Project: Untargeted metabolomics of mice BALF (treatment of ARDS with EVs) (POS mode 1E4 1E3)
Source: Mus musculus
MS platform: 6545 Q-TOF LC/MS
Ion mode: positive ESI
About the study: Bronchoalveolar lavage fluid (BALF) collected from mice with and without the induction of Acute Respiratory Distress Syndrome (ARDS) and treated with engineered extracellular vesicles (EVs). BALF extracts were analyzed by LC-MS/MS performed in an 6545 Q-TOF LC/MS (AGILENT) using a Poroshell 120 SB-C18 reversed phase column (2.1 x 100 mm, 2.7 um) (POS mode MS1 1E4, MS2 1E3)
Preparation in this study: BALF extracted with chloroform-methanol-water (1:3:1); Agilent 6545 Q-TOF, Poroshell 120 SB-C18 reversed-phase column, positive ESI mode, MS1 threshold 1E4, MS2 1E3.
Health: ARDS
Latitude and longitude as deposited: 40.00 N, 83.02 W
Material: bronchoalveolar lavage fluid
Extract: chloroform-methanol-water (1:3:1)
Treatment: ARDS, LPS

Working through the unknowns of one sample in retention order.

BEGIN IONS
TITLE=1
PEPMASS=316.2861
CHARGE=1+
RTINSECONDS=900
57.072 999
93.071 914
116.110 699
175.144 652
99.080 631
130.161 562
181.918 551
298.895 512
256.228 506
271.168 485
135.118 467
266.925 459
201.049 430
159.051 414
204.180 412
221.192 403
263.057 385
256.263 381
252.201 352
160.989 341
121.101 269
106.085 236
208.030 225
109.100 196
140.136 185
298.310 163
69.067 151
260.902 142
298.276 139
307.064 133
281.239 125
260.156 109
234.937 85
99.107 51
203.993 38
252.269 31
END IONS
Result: The ion is C18H38NO3+. Much of the strong signal is not assigned to this ion.

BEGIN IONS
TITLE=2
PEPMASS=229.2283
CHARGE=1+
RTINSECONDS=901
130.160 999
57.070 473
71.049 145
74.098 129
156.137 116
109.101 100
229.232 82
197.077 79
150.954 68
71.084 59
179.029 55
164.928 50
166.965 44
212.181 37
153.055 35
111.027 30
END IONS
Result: Ion formula probably C13H29N2O+. The call may need more than this one scan.
Chance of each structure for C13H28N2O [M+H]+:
  1,1,3-tributylurea, CCCCNC(=O)N(CCCC)CCCC, p=0.20
  something else, p=0.80
Peak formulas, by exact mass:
  130.160: C8H20N+ (C5H9NO lost)
  109.101: C8H13+
  71.049: C4H7O+
  57.070: C4H9+

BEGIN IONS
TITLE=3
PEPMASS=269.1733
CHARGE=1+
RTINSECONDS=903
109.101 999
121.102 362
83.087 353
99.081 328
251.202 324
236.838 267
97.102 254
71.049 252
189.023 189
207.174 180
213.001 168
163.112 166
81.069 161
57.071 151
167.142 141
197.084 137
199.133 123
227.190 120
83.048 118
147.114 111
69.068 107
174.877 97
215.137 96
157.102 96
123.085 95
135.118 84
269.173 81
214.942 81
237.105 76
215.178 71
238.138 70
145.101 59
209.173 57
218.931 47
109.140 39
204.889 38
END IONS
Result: Unassigned.
